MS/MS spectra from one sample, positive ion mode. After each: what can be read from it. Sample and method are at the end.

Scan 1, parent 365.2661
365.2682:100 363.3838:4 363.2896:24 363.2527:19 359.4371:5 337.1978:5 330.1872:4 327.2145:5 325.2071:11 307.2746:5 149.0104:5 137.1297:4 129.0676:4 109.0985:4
No formula scored well. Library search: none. Retention time: 9.4 min.

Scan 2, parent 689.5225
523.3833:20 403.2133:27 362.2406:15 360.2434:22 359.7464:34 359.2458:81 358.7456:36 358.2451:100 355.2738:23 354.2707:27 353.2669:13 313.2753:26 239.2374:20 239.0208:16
Best ion formula, uncertain: C37H74N2O7P+. This ion alone may not settle the call. Retention time: 9.5 min.

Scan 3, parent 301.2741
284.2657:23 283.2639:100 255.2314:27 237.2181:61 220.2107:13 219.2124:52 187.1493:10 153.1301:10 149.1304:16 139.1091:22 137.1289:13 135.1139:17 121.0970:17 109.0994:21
Composition C18H37O3+; not identified further. A better scan would help confirm this. Some main peaks are unassigned, so the spectrum may be mixed. Retention time: 9.3 min.

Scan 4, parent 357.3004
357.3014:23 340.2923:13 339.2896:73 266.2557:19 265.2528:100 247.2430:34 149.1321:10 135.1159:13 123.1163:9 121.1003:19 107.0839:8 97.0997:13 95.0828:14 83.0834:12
Composition C21H41O4+; not identified further. A better scan would help confirm this. Retention time: 9.7 min.
Annotated peaks: 121.1003 C9H13+ | 123.1163 C9H15+ | 135.1159 C10H15+ | 149.1321 C11H17+ | 265.2528 C18H33O+ | 339.2896 C21H39O3+ | 357.3014 precursor

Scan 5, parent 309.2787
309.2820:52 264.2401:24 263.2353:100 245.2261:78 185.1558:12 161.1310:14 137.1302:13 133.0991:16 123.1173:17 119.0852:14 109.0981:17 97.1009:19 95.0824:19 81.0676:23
Losses from the precursor: C2H6O to 263.2353. Low-mass fragments fit 97.1009 C7H13+. Tentative formulas, best first: C20H37O2+ (36% of fragment height). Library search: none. Retention time: 9.8 min.

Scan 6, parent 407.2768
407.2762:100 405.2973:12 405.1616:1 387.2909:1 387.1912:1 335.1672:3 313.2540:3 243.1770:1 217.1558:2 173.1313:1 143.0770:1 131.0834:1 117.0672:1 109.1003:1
Low-mass fragments fit 173.1313 C13H17+, 109.1003 C8H13+. No formula scored well. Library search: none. Retention time: 9.4 min.

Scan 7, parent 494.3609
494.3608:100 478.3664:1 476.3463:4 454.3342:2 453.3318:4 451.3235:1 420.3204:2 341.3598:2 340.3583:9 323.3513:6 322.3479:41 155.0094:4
Composition C25H53NO6P+; not identified further. A better scan would help confirm this. Retention time: 9.7 min.

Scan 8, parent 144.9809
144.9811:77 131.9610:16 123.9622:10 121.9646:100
Likely inorganic or metal-containing ion. Retention time: 9.4 min.

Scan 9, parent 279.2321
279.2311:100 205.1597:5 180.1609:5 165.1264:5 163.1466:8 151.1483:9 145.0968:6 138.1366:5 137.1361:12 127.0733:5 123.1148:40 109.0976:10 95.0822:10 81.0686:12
Composition C18H31O2+; not identified further. Retention time: 9.3 min.

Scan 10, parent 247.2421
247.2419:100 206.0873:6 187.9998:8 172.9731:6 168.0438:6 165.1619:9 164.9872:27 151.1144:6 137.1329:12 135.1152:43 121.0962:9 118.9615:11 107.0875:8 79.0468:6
Best ion formula, uncertain: C18H31+. A better scan would help confirm this. Retention time: 9.9 min.

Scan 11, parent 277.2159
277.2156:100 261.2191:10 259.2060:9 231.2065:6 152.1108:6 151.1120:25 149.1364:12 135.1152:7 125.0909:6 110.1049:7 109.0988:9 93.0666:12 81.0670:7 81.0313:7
Composition C18H29O2+; not identified further. Retention time: 9.8 min.

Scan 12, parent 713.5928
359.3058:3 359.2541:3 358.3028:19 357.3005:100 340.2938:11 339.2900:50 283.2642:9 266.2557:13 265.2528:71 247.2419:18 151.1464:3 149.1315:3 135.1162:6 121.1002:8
Composition C42H81O8+; not identified further. This ion alone may not settle the call. Retention time: 9.9 min.

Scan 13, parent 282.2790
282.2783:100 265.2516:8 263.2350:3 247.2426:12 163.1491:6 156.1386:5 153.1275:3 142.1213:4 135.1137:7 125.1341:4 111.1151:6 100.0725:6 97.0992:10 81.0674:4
Composition C18H36NO+; not identified further. Retention time: 9.7 min.

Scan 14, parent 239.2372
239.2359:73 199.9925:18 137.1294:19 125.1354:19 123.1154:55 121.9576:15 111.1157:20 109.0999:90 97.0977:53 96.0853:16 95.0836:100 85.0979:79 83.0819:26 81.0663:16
Best ion formula, uncertain: C16H31O+. Some main peaks are unassigned, so the spectrum may be mixed. Retention time: 9.7 min.

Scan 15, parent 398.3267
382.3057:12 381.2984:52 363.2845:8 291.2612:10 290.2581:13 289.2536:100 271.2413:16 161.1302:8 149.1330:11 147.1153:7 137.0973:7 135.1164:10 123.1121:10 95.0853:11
C23H44NO4+; most likely C23H40O4 as [M+NH4]+. No structure assigned. Retention time: 9.6 min.

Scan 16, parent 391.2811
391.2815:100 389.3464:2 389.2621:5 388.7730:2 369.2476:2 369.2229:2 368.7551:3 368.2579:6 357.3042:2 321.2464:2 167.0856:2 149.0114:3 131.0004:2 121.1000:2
Low-mass fragments fit 167.0856 C13H11+, 121.1000 C9H13+. No formula scored well. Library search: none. Retention time: 9.4 min.

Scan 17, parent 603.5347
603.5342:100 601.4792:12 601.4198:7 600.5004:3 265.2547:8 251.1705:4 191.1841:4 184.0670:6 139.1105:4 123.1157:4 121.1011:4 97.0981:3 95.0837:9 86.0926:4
Best ion formula, uncertain: C39H71O4+. Retention time: 9.8 min.

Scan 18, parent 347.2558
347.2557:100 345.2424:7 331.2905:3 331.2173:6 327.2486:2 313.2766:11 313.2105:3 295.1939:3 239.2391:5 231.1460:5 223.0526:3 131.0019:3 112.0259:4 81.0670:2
Best ion formula, uncertain: C22H35O3+. A better scan would help confirm this. Retention time: 9.5 min.

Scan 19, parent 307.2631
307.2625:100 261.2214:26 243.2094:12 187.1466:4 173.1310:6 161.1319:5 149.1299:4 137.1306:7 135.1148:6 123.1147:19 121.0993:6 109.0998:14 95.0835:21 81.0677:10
Composition C20H35O2+; not identified further. A better scan would help confirm this. Retention time: 9.4 min.

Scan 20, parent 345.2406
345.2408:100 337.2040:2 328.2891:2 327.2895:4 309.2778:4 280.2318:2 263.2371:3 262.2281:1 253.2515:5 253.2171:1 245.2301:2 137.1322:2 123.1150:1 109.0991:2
Best ion formula, uncertain: C20H34NaO3+. This ion alone may not settle the call. Retention time: 10.0 min.

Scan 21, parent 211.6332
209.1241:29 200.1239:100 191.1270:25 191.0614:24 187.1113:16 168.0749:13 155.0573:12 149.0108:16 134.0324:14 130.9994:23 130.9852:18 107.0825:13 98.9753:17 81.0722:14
No formula scored well. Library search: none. Retention time: 9.4 min.

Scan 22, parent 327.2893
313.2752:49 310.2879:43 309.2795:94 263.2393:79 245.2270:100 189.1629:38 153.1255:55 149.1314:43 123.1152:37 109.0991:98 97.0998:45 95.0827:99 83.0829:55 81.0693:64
Composition C20H39O3+; not identified further. Some main peaks are unassigned, so the spectrum may be mixed. Retention time: 9.6 min.

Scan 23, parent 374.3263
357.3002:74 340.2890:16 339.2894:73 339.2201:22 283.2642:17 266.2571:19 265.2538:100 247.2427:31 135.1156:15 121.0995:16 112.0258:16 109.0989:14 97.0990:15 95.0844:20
Composition C21H44NO4+; not identified further. A better scan would help confirm this. Retention time: 9.8 min.

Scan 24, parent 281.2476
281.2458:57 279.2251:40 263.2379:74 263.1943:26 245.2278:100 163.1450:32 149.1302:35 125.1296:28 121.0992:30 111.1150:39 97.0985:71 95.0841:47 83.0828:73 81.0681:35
Composition C18H33O2+; not identified further. A better scan would help confirm this. Some main peaks are unassigned, so the spectrum may be mixed. Retention time: 9.9 min.

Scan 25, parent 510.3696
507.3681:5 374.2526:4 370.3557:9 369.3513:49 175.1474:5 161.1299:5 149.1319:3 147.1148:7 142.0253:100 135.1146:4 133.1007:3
[M+H]+ of C29H52NO4P; probably CC(C)CCCC(C)C1CCC2C3CC=C4CC(OP(=O)(O)OCCN)CCC4(C)C3CCC12C or a near isomer. Class: Steroids and steroid derivatives. Retention time: 9.4 min.
Annotated peaks: 142.0253 C2H9NO4P+ | 175.1474 C13H19+ | 369.3513 C27H45+
Candidates for C29H52NO4P [M+H]+, with the chance of each: CC(C)CCCC(C)C1CCC2C3CC=C4CC(OP(=O)(O)OCCN)CCC4(C)C3CCC12C 35% | none of these 65%

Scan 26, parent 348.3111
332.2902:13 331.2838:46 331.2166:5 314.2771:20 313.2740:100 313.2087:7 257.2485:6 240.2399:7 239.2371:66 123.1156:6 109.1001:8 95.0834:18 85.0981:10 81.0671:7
Tentatively the lipid MG 16:0 (C19H38O4, [M+NH4]+). Retention time: 9.7 min.
Annotated peaks: 109.1001 C8H13+ | 123.1156 C9H15+ | 239.2371 C16H31O+ | 313.2740 C19H37O3+ | 331.2838 C19H39O4+

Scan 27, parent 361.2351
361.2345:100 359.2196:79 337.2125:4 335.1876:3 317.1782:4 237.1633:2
C20H34NaO4+; most likely C20H34O4 as [M+Na]+. No structure assigned. Retention time: 9.3 min.

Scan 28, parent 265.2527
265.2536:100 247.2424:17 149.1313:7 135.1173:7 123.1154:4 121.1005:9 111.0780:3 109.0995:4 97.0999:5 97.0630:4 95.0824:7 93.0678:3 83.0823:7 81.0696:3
Low-mass fragments fit 149.1313 C11H17+, 123.1154 C9H15+, 121.1005 C9H13+, 97.0999 C7H13+, 81.0696 C6H9+. No formula scored well. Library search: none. Retention time: 9.9 min.

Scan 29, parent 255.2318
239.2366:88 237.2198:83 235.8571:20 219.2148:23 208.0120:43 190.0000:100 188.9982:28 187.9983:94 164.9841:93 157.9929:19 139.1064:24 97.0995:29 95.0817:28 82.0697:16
Best ion formula, uncertain: C16H31O2+. Some main peaks are unassigned, so the spectrum may be mixed. Retention time: 9.6 min.

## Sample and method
Sample origin: Mus musculus
Mass spectrometer: maXis
Preparation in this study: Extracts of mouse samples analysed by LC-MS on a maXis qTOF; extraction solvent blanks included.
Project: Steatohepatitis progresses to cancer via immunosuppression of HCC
Keywords: HCC, NAFLD, NASH
